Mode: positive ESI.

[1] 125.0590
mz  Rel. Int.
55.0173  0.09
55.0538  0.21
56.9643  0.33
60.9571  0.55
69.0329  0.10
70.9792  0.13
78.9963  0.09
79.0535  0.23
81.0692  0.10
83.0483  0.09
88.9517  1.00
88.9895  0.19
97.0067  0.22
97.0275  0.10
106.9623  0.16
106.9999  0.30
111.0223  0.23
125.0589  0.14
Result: Precursor loses C2H4 to 97.0275, CH2O2 to 79.0535. Tentative composition C7H9O2+. The call may need more than this one scan. Much of the strong signal is not assigned to this ion. It comes off at 0.4 min.

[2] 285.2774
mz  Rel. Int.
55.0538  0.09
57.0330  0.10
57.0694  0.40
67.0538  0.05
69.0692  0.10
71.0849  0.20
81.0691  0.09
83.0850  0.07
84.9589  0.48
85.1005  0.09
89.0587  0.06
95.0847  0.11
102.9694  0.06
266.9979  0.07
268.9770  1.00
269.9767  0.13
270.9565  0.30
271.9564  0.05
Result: The ion is C18H37O2+. Much of the strong signal is not assigned to this ion. It comes off at 0.5 min.

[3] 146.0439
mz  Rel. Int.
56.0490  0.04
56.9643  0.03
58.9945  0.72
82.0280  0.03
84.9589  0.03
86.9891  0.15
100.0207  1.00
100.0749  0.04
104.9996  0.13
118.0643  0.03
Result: Tentative composition C5H8NO4+. Much of the strong signal is not assigned to this ion. It comes off at 1.4 min.

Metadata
Organism or sample type: Homo sapiens
Mass spectrometer: Orbitrap Fusion Lumos
Preparation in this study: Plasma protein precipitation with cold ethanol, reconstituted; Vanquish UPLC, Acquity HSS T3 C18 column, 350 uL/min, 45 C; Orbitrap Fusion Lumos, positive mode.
Method: C18 HSS T3, positive mode
Material: plasma (NIST SRM 1950)
Extract: cold ethanol protein precipitation
Title: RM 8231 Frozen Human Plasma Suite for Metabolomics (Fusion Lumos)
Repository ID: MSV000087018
